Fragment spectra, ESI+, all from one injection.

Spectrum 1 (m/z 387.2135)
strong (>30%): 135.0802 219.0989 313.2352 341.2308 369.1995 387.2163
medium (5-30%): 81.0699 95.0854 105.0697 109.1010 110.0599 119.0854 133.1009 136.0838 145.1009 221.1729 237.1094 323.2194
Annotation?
Fragments with one fitting formula: 145.1009 C11H13+, 135.0802 C9H11O+, 119.0854 C9H11+, 110.0599 C6H8NO+, 109.1010 C8H13+, 105.0697 C8H9+, 95.0854 C7H11+, 81.0699 C6H9+. No confident formula. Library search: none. RT = 320 s

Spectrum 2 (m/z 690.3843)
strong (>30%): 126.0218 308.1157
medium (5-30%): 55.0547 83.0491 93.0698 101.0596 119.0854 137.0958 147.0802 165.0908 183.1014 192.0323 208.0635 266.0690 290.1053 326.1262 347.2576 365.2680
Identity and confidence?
Fragments with one fitting formula: 137.0958 C9H13O+, 119.0854 C9H11+, 101.0596 C5H9O2+, 93.0698 C7H9+, 83.0491 C5H7O+, 55.0547 C4H7+. No confident formula. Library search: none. RT = 321 s

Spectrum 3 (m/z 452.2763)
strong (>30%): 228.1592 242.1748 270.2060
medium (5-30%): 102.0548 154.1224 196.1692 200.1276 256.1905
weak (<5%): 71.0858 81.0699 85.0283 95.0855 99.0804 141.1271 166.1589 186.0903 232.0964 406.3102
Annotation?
Fragments with one fitting formula: 154.1224 C9H16NO+, 102.0548 C4H8NO2+. Candidate ion formulas, none certain: C21H43NO7P+ (95% of fragment height). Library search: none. RT = 321 s

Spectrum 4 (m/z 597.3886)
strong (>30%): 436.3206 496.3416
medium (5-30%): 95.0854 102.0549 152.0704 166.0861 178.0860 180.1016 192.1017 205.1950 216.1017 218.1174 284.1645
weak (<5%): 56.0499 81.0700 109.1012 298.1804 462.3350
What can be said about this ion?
C35H53N2O6+; most likely C35H52N2O6 as [M+H]+. No structure assigned. Confidence 0.76. RT = 322 s.
Assigned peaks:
- 496.3416 C31H46NO4+ (C4H7NO2 lost)
- 436.3206 C29H42NO2+ (C6H11NO4 lost)
- 298.1804 C19H24NO2+
- 284.1645 C18H22NO2+
- 218.1174 C13H16NO2+
- 216.1017 C13H14NO2+
- 205.1950 C15H25+
- 192.1017 C11H14NO2+
- 180.1016 C10H14NO2+
- 178.0860 C10H12NO2+
- 166.0861 C9H12NO2+
- 152.0704 C8H10NO2+
- 109.1012 C8H13+
- 102.0549 C4H8NO2+
- 95.0854 C7H11+
- 56.0499 C3H6N+

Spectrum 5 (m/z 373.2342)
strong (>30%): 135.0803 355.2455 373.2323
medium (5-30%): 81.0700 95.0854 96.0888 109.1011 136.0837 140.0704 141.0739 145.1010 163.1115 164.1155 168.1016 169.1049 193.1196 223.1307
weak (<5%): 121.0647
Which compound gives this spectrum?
Fragments with one fitting formula: 163.1115 C11H15O+, 145.1010 C11H13+, 140.0704 C7H10NO2+, 135.0803 C9H11O+, 121.0647 C8H9O+, 109.1011 C8H13+, 95.0854 C7H11+, 81.0700 C6H9+. No confident formula. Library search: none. RT = 322 s

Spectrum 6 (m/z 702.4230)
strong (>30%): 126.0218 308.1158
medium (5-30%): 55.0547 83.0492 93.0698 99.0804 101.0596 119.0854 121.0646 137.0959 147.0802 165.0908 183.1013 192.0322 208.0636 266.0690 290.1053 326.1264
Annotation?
Fragments with one fitting formula: 137.0959 C9H13O+, 121.0646 C8H9O+, 119.0854 C9H11+, 101.0596 C5H9O2+, 99.0804 C6H11O+, 93.0698 C7H9+, 83.0492 C5H7O+, 55.0547 C4H7+. No confident formula. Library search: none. RT = 324 s

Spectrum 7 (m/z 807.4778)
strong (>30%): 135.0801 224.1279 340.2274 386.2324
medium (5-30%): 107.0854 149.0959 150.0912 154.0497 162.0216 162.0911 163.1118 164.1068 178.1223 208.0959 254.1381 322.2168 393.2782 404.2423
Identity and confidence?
Fragments with one fitting formula: 164.1068 C10H14NO+, 163.1118 C11H15O+, 154.0497 C7H8NO3+, 150.0912 C9H12NO+, 149.0959 C10H13O+, 135.0801 C9H11O+, 107.0854 C8H11+. No confident formula. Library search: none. RT = 324 s

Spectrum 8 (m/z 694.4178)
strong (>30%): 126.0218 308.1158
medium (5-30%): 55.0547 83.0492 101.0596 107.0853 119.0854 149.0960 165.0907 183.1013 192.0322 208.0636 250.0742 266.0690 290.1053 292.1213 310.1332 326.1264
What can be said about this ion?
Fragments with one fitting formula: 149.0960 C10H13O+, 119.0854 C9H11+, 107.0853 C8H11+, 101.0596 C5H9O2+, 83.0492 C5H7O+, 55.0547 C4H7+. No confident formula. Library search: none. RT = 325 s

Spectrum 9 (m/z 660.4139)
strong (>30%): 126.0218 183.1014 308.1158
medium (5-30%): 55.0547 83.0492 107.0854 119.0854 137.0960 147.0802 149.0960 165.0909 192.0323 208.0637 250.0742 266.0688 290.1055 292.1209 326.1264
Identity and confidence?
Fragments with one fitting formula: 149.0960 C10H13O+, 137.0960 C9H13O+, 119.0854 C9H11+, 107.0854 C8H11+, 83.0492 C5H7O+, 55.0547 C4H7+. Candidate ion formulas, none certain: C34H62NO9S+ (100% of fragment height). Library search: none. RT = 325 s

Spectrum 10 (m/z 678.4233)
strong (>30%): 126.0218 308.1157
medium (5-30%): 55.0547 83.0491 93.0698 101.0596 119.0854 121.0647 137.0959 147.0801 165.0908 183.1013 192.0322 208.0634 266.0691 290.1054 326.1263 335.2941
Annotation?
Best ion formula, uncertain: C34H64NO10S+. Confidence 0.65. RT = 325 s.
Assigned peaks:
- 335.2941 C22H39O2+
- 326.1263 C12H24NO7S+
- 308.1157 C12H22NO6S+
- 290.1054 C12H20NO5S+
- 266.0691 C9H16NO6S+
- 208.0634 C7H14NO4S+
- 192.0322 C6H10NO4S+
- 183.1013 C10H15O3+
- 165.0908 C10H13O2+
- 147.0801 C10H11O+
- 137.0959 C9H13O+
- 126.0218 C2H8NO3S+
- 121.0647 C8H9O+
- 119.0854 C9H11+
- 101.0596 C5H9O2+
- 93.0698 C7H9+
- 83.0491 C5H7O+
- 55.0547 C4H7+

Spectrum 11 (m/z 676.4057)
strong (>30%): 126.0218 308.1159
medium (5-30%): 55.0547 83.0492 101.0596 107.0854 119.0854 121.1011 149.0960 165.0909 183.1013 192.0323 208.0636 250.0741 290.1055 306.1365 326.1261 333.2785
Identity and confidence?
Fragments with one fitting formula: 149.0960 C10H13O+, 119.0854 C9H11+, 107.0854 C8H11+, 101.0596 C5H9O2+, 83.0492 C5H7O+, 55.0547 C4H7+. No confident formula. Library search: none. RT = 327 s

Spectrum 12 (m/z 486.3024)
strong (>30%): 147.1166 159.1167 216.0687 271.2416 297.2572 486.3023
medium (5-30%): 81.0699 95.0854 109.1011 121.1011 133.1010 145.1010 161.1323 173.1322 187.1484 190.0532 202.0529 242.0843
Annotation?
Fragments with one fitting formula: 173.1322 C13H17+, 161.1323 C12H17+, 159.1167 C12H15+, 147.1166 C11H15+, 145.1010 C11H13+, 109.1011 C8H13+, 95.0854 C7H11+, 81.0699 C6H9+. Candidate ion formulas, none certain: C29H44NO3S+ (100% of fragment height). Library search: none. RT = 327 s

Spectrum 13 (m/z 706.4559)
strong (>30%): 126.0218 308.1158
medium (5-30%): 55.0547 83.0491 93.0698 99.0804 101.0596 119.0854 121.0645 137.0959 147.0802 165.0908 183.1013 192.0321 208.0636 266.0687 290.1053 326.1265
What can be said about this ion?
Candidate ion formulas, none certain: C36H68NO10S+ (100% of fragment height). Assuming C36H68NO10S+: peaks explained: 326.1265 C12H24NO7S+, 308.1158 C12H22NO6S+, 290.1053 C12H20NO5S+, 266.0687 C9H16NO6S+, 208.0636 C7H14NO4S+, 192.0321 C6H10NO4S+, 183.1013 C10H15O3+, 165.0908 C10H13O2+, 147.0802 C10H11O+, 137.0959 C9H13O+, 121.0645 C8H9O+, 119.0854 C9H11+, 101.0596 C5H9O2+, 99.0804 C6H11O+, 93.0698 C7H9+, 83.0491 C5H7O+, 55.0547 C4H7+. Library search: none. RT = 330 s

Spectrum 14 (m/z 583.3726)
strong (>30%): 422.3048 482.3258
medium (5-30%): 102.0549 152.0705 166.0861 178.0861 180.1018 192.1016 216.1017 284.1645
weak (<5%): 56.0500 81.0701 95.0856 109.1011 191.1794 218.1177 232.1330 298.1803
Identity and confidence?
Fragments with one fitting formula: 152.0705 C8H10NO2+, 102.0549 C4H8NO2+. Candidate ion formulas, none certain: C34H51N2O6+ (100% of fragment height). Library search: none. RT = 330 s

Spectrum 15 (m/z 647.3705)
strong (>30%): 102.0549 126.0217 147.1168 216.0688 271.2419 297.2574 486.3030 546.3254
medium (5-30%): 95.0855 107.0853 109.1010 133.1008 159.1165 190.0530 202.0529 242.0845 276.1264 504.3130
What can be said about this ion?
Fragments with one fitting formula: 159.1165 C12H15+, 147.1168 C11H15+, 109.1010 C8H13+, 107.0853 C8H11+, 102.0549 C4H8NO2+, 95.0855 C7H11+. No confident formula. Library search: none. RT = 331 s

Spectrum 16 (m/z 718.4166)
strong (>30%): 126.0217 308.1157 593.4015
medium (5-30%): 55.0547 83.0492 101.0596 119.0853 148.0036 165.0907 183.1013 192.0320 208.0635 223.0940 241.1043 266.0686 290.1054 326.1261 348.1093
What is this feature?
Fragments with one fitting formula: 119.0853 C9H11+, 101.0596 C5H9O2+, 83.0492 C5H7O+, 55.0547 C4H7+. No confident formula. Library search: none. RT = 332 s

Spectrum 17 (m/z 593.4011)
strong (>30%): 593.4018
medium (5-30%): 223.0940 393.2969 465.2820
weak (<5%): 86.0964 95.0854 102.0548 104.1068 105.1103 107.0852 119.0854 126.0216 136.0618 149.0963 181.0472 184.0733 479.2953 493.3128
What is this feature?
Fragments with one fitting formula: 107.0852 C8H11+, 104.1068 C5H14NO+, 95.0854 C7H11+. No confident formula. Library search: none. RT = 333 s

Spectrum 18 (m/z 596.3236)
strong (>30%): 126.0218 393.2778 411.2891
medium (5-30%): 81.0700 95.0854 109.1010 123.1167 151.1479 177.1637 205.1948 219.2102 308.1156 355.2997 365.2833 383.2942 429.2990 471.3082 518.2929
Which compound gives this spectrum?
Best ion formula, uncertain: C31H50NO8S+. This ion alone may not settle the call. Confidence 0.51. RT = 334 s.
Assigned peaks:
- 518.2929 C29H44NO5S+ (C2H6O3 lost)
- 429.2990 C27H41O4+ (C4H9NO4S lost)
- 411.2891 C27H39O3+ (C4H11NO5S lost)
- 393.2778 C27H37O2+
- 383.2942 C26H39O2+
- 365.2833 C26H37O+
- 355.2997 C25H39O+
- 308.1156 C12H22NO6S+
- 219.2102 C16H27+
- 205.1948 C15H25+
- 177.1637 C13H21+
- 151.1479 C11H19+
- 126.0218 C2H8NO3S+
- 109.1010 C8H13+
- 95.0854 C7H11+
- 81.0700 C6H9+

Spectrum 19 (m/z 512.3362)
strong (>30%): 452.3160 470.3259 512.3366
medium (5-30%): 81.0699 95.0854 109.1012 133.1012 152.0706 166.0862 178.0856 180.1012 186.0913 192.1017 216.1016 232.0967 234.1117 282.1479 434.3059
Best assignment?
Best ion formula, uncertain: C31H46NO5+. A better scan would help confirm this. Confidence 0.63. RT = 335 s.
Assigned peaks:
- 512.3366 C31H46NO5+ (precursor)
- 470.3259 C29H44NO4+ (C2H2O lost)
- 452.3160 C29H42NO3+ (C2H4O2 lost)
- 434.3059 C29H40NO2+ (C2H6O3 lost)
- 282.1479 C18H20NO2+
- 234.1117 C13H16NO3+
- 232.0967 C13H14NO3+
- 216.1016 C13H14NO2+
- 192.1017 C11H14NO2+
- 186.0913 C12H12NO+
- 180.1012 C10H14NO2+
- 178.0856 C10H12NO2+
- 166.0862 C9H12NO2+
- 152.0706 C8H10NO2+
- 109.1012 C8H13+
- 95.0854 C7H11+
- 81.0699 C6H9+

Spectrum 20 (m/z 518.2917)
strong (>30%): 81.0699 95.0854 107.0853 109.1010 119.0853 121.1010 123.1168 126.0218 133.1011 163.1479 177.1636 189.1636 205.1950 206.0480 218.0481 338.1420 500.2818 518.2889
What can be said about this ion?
Mass differences fit H2O to 500.2818. Candidate ion formulas, none certain: C29H44NO5S+ (100% of fragment height). Assuming C29H44NO5S+: main product ions: 500.2818 C29H42NO4S+, 338.1420 C17H24NO4S+, 218.0481 C8H12NO4S+, 206.0480 C7H12NO4S+, 205.1950 C15H25+, 189.1636 C14H21+, 177.1636 C13H21+, 163.1479 C12H19+, 126.0218 C2H8NO3S+, 119.0853 C9H11+, 109.1010 C8H13+, 107.0853 C8H11+, 95.0854 C7H11+, 81.0699 C6H9+. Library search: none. RT = 336 s

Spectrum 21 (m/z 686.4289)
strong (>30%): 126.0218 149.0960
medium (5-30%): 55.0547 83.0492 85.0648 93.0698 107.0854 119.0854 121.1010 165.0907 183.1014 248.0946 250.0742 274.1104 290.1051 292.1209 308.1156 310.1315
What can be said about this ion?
Fragments with one fitting formula: 149.0960 C10H13O+, 119.0854 C9H11+, 107.0854 C8H11+, 93.0698 C7H9+, 85.0648 C5H9O+, 83.0492 C5H7O+, 55.0547 C4H7+. Candidate ion formulas, none certain: C36H64NO9S+ (100% of fragment height). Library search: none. RT = 337 s

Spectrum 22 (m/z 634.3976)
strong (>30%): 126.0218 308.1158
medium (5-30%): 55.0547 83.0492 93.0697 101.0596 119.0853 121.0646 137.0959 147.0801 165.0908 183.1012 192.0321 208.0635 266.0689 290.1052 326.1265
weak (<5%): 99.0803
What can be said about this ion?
Fragments with one fitting formula: 137.0959 C9H13O+, 121.0646 C8H9O+, 119.0853 C9H11+, 101.0596 C5H9O2+, 93.0697 C7H9+, 83.0492 C5H7O+, 55.0547 C4H7+. Candidate ion formulas, none certain: C32H60NO9S+ (100% of fragment height). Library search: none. RT = 337 s

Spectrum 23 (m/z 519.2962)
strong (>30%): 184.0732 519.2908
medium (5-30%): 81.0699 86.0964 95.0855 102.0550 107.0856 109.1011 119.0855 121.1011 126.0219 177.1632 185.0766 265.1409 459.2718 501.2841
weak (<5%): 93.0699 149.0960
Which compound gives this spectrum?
Fragments with one fitting formula: 119.0855 C9H11+, 109.1011 C8H13+, 107.0856 C8H11+, 102.0550 C4H8NO2+, 95.0855 C7H11+, 86.0964 C5H12N+, 81.0699 C6H9+. No confident formula. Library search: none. RT = 338 s

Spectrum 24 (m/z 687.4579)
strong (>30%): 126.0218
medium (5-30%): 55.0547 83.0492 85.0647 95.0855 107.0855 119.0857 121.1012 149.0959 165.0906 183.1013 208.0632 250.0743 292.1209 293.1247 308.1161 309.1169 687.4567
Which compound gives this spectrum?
Fragments with one fitting formula: 149.0959 C10H13O+, 119.0857 C9H11+, 107.0855 C8H11+, 95.0855 C7H11+, 85.0647 C5H9O+, 83.0492 C5H7O+, 55.0547 C4H7+. No confident formula. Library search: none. RT = 342 s

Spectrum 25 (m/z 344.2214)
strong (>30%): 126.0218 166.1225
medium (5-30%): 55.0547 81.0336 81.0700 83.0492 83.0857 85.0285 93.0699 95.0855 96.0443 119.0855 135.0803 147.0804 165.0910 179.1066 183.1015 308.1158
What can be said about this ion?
Fragments with one fitting formula: 166.1225 C10H16NO+, 165.0910 C10H13O2+, 135.0803 C9H11O+, 119.0855 C9H11+, 96.0443 C5H6NO+, 95.0855 C7H11+, 93.0699 C7H9+, 85.0285 C4H5O2+, 83.0857 C6H11+, 83.0492 C5H7O+, 81.0700 C6H9+, 81.0336 C5H5O+, 55.0547 C4H7+. No confident formula. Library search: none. RT = 342 s

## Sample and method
Source given for the study: environmental samples
Instrument: Q Exactive
Preparation in this study: Extraction in 7:3 MeOH:water (bulk) or 9:1 ethanol:water (swabs), Oasis HLB SPE, Vanquish UHPLC Kinetex C18, Q Exactive positive-mode DDA.
Method: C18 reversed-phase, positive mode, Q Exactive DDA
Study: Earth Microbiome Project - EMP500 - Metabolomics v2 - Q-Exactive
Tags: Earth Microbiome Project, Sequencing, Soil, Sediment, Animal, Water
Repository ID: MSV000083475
